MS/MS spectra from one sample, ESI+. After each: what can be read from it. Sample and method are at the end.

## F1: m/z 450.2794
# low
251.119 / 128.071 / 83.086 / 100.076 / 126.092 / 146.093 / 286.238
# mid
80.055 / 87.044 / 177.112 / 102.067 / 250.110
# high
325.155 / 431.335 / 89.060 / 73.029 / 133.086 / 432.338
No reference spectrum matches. Formula: undetermined. Small ions: 133.086 C6H13O3+, 128.071 C6H10NO2+, 126.092 C7H12NO+, 100.076 C5H10NO+, 89.060 C4H9O2+, 87.044 C4H7O2+, 83.086 C6H11+, 73.029 C3H5O2+. tR 3.4 min.

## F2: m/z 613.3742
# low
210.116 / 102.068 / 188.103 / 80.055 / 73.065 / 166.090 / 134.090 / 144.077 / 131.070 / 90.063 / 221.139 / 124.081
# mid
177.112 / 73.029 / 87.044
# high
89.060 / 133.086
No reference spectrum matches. Formula: undetermined. Small ions: 133.086 C6H13O3+, 89.060 C4H9O2+, 87.044 C4H7O2+, 73.065 C4H9O+, 73.029 C3H5O2+. tR 3.4 min.

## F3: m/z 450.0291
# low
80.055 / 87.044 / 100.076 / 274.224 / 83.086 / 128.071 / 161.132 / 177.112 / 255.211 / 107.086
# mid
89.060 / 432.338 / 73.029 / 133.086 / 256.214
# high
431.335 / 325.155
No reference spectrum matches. Formula: undetermined. Small ions: 133.086 C6H13O3+, 128.071 C6H10NO2+, 100.076 C5H10NO+, 89.060 C4H9O2+, 87.044 C4H7O2+, 83.086 C6H11+, 73.029 C3H5O2+. tR 3.4 min.

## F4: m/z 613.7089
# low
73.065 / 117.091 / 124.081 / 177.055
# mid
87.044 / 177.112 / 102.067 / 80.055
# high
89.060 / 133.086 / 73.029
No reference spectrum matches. Formula: undetermined. Small ions: 133.086 C6H13O3+, 117.091 C6H13O2+, 89.060 C4H9O2+, 87.044 C4H7O2+, 73.065 C4H9O+, 73.029 C3H5O2+. tR 3.4 min.

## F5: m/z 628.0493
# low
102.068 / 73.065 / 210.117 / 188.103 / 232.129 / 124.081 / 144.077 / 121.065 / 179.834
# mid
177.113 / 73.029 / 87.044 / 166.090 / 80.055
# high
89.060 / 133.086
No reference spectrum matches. Formula: undetermined. Small ions: 133.086 C6H13O3+, 121.065 C8H9O+, 89.060 C4H9O2+, 87.044 C4H7O2+, 73.065 C4H9O+, 73.029 C3H5O2+. tR 3.4 min.

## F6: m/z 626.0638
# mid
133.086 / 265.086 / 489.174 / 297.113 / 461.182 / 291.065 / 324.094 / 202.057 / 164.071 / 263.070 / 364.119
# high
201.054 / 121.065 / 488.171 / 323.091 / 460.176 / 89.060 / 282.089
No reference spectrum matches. Formula: undetermined. Small ions: 133.086 C6H13O3+, 121.065 C8H9O+, 89.060 C4H9O2+. tR 3.5 min.

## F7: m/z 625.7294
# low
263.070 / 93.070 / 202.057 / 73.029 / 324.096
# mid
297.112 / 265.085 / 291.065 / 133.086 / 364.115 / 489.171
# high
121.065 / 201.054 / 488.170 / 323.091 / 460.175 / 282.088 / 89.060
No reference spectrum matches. Formula: undetermined. Small ions: 133.086 C6H13O3+, 121.065 C8H9O+, 93.070 C7H9+, 89.060 C4H9O2+, 73.029 C3H5O2+. tR 3.5 min.

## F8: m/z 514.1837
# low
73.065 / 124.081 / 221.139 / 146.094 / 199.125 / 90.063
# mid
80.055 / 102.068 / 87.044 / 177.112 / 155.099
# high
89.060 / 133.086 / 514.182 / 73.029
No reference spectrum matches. Formula: undetermined. Small ions: 133.086 C6H13O3+, 89.060 C4H9O2+, 87.044 C4H7O2+, 73.065 C4H9O+, 73.029 C3H5O2+. tR 3.5 min.

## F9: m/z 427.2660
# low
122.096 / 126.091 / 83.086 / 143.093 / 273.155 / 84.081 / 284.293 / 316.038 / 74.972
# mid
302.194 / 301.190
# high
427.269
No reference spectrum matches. Formula: undetermined. Small ions: 143.093 C5H11N4O+, 126.091 C7H12NO+, 122.096 C8H12N+, 84.081 C5H10N+, 83.086 C6H11+. tR 3.5 min.

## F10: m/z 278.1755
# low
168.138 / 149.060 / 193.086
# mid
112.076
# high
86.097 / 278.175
[M+H]+ of C16H23NO3; a weak lead is O=C(CCCCc1ccc(O)c(O)c1)N1CCCCC1 or something close to it. Estimated probability 0.53. tR 3.6 min.
Candidates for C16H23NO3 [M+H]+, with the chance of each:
  0.47 O=C(CCCCc1ccc(O)c(O)c1)N1CCCCC1
  0.53 none of these
Peak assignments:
  278.175 C16H24NO3+ precursor
  193.086 C11H13O3+ (C5H11N lost)
  168.138 C10H18NO+ (C6H6O2 lost)
  149.060 C9H9O2+ (C7H15NO lost)
  112.076 C6H10NO+ (C10H14O2 lost)
  86.097 C5H12N+ (C11H12O3 lost)

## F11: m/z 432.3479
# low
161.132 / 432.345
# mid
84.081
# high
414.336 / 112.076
[M+H]+ of C27H45NO3; a weak lead is CC1CNC2C(C)C3C(CC4C5CCC6CC(O)CCC6(C)C5CCC43C)OC2(O)C1 or something close to it. Class: Steroids and steroid derivatives. Estimated probability 0.51. tR 3.7 min.
Candidates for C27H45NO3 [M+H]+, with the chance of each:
  0.18 CC1CNC2C(C)C3C(CC4C5CCC6CC(O)CCC6(C)C5CCC43C)OC2(O)C1
  0.06 CC1CNC2(CC1O)OC1CC3C4CCC5CC(O)CCC5(C)C4CCC3(C)C1C2C
  0.03 Peimine, CC1CCC2N(C1)CC1C3CC4C(CC(O)C5CC(O)CCC54C)C3CCC1C2(C)O
  0.73 none of these
Peak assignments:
  432.345 C27H46NO3+ precursor
  414.336 C27H44NO2+ (H2O lost)
  161.132 C12H17+
  112.076 C6H10NO+
  84.081 C5H10N+

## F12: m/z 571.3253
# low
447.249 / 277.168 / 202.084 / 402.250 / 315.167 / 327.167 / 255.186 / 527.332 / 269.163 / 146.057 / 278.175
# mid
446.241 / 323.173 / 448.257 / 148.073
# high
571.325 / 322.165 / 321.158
Ion formula probably C32H44N4NaO4+. Estimated probability 0.66. tR 3.8 min.
Peak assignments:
  571.325 C32H44N4NaO4+ precursor
  448.257 C25H35N3NaO3+ (C7H9NO lost)
  446.241 C25H33N3NaO3+ (C7H11NO lost)
  402.250 C24H33N3NaO+ (C8H11NO3 lost)
  327.167 C17H24N2NaO3+
  323.173 C18H24N2NaO2+
  322.165 C18H23N2NaO2+•
  321.158 C18H22N2NaO2+
  315.167 C16H24N2NaO3+
  278.175 C16H24NO3+
  277.168 C17H22N2Na+
  269.163 C15H22N2NaO+
  255.186 C17H23N2+
  202.084 C10H13NNaO2+
  148.073 C7H11NNaO+
  146.057 C7H9NNaO+

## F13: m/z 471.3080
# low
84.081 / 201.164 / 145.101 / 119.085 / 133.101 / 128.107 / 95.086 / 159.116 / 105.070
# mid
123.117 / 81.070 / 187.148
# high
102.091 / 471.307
The ion is C27H44NaO5+. Another ion of the same compound would help confirm this. Much of the strong signal is not assigned to this ion. tR 3.9 min.

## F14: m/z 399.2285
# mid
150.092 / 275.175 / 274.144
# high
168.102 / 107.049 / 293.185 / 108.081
Likely formula C23H30N2O4 ([M+H]+, ion C23H31N2O4+). Estimated probability 0.84. tR 3.9 min.
Peak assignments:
  293.185 C16H25N2O3+ (C7H6O lost)
  275.175 C16H23N2O2+ (C7H8O2 lost)
  274.144 C16H20NO3+ (C7H11NO lost)
  168.102 C9H14NO2+
  150.092 C9H12NO+
  108.081 C7H10N+
  107.049 C7H7O+

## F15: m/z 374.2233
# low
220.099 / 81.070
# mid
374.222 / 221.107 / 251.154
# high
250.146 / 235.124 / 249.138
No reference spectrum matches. Candidate ion formulas, none certain: C24H28N3O+, score 0.89. Top candidate: [M+H]+ of C24H27N3O. Assuming C24H28N3O+: main product ions: 251.154 C17H19N2+, 249.138 C17H17N2+, 235.124 C16H15N2+, 221.107 C15H13N2+, 81.070 C6H9+. tR 4.0 min.

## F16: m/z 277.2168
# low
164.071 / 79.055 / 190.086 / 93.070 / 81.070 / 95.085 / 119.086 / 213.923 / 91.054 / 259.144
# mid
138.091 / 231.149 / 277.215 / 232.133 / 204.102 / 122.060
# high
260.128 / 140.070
Ion formula probably C18H29O2+. This scan alone may not settle the call. Much of the strong signal is not assigned to this ion. tR 4.0 min.

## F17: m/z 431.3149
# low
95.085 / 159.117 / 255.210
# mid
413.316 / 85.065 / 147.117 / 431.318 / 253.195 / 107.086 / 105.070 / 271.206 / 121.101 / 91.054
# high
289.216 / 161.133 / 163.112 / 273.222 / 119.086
Likely formula C27H42O4 ([M+H]+, ion C27H43O4+). Estimated probability 0.87. tR 4.0 min.
Peak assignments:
  431.318 C27H43O4+ precursor
  289.216 C19H29O2+ (C8H14O2 lost)
  273.222 C19H29O+ (C8H14O3 lost)
  271.206 C19H27O+ (C8H16O3 lost)
  255.210 C19H27+ (C8H16O4 lost)
  253.195 C19H25+ (C8H18O4 lost)
  163.112 C11H15O+
  161.133 C12H17+
  159.117 C12H15+
  147.117 C11H15+
  119.086 C9H11+
  107.086 C8H11+
  105.070 C8H9+
  95.085 C7H11+
  91.054 C7H7+
  85.065 C5H9O+

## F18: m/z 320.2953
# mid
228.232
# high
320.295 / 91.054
Likely formula C21H38NO ([M]+, ion C21H38NO+). Class: Benzene and substituted derivatives. Estimated probability 0.92. tR 4.0 min.
Candidates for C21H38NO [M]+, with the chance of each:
  0.30 benzyl-(12-hydroxydodecyl)-dimethylazanium, C[N+](C)(CCCCCCCCCCCCO)Cc1ccccc1
  0.12 benzyl-(2-hydroxydodecyl)-dimethylazanium, CCCCCCCCCCC(O)C[N+](C)(C)Cc1ccccc1
  0.10 benzyl-(11-hydroxydodecyl)-dimethylazanium, CC(O)CCCCCCCCCC[N+](C)(C)Cc1ccccc1
  0.48 none of these
Peak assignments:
  320.295 C21H38NO+ precursor
  228.232 C14H30NO+ (C7H8 lost)
  91.054 C7H7+

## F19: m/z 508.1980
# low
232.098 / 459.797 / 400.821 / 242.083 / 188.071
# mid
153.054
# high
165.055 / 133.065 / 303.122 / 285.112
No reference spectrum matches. Candidate ion formulas, none certain: C28H30NO8+, score 0.24. Small ions: 153.054 C8H9O3+. tR 4.1 min.

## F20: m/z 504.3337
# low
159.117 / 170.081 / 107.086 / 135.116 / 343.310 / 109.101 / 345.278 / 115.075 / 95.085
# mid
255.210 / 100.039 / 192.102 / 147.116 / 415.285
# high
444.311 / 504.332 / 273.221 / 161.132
Likely formula C29H45NO6 ([M+H]+, ion C29H46NO6+). Class: Steroids and steroid derivatives. Estimated probability 0.84. tR 4.1 min.
Candidates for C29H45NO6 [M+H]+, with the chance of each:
  0.11 CC(=O)OC1CC(C(=O)O)CNC12OC1CC3C4CCC5CC(O)CCC5(C)C4CCC3(C)C1C2C (in silico)
  0.89 none of these
Peak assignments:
  504.332 C29H46NO6+ precursor
  444.311 C27H42NO4+ (C2H4O2 lost)
  415.285 C26H39O4+ (C3H7NO2 lost)
  345.278 C23H37O2+ (C6H9NO4 lost)
  273.221 C19H29O+
  255.210 C19H27+
  192.102 C11H14NO2+
  170.081 C8H12NO3+
  161.132 C12H17+
  159.117 C12H15+
  147.116 C11H15+
  115.075 C6H11O2+
  109.101 C8H13+
  107.086 C8H11+
  100.039 C4H6NO2+
  95.085 C7H11+

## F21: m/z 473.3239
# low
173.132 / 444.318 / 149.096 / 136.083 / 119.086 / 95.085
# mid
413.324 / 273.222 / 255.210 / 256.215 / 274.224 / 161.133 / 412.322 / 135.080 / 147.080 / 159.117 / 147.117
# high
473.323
Ion formula probably C27H46NaO5+. Another ion of the same compound would help confirm this. tR 4.1 min.

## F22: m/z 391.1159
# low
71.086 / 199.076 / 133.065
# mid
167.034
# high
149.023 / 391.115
Likely formula C21H20O6 ([M+Na]+, ion C21H20NaO6+). This scan alone may not settle the call. Estimated probability 0.77. tR 4.1 min.
Candidates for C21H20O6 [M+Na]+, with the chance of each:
  0.12 curcumin, COc1cc(C=CC(=O)CC(=O)C=Cc2ccc(O)c(OC)c2)ccc1O
  0.88 none of these
Peak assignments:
  391.115 C21H20NaO6+ precursor
  199.076 C13H11O2+ (C8H9NaO4 lost)
  167.034 C8H7O4+
  149.023 C8H5O3+
  133.065 C9H9O+
  71.086 C5H11+

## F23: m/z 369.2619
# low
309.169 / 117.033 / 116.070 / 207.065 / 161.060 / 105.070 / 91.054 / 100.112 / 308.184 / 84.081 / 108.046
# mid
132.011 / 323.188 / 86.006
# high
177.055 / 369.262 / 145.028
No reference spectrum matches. Formula: undetermined. Small ions: 116.070 C5H10NO2+, 105.070 C8H9+, 100.112 C6H14N+, 91.054 C7H7+. tR 4.1 min.

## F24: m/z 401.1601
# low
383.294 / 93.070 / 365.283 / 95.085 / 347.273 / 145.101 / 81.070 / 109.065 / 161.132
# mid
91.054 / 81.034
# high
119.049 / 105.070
Likely formula C22H24O7 ([M+H]+, ion C22H25O7+). Estimated probability 0.71. tR 4.2 min.
Peak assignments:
  161.132 C12H17+
  145.101 C11H13+
  119.049 C8H7O+
  109.065 C7H9O+
  105.070 C8H9+
  95.085 C7H11+
  93.070 C7H9+
  91.054 C7H7+
  81.070 C6H9+
  81.034 C5H5O+

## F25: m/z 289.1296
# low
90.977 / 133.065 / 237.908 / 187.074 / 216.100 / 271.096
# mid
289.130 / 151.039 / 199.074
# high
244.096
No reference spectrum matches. Candidate ion formulas, none certain: C14H17N4O3+, score 0.74. Top candidate: [M+H]+ of C14H16N4O3. Assuming C14H17N4O3+: fragment formulas: 151.039 C8H7O3+, 133.065 C9H9O+. tR 4.3 min.

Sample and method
Listed for the study as a whole: Homo sapiens, Solanum lycopersicum
Acquired on: Q Exactive
Sample metadata: extract: 70/30 methanol/water, SPE; group: mixture percent fecal 1_fecal 2_tomato_serum: 20_20_40_20; material: mixture of extracts; method: C18-polar chromatography, positive mode, Q Exactive
Dataset: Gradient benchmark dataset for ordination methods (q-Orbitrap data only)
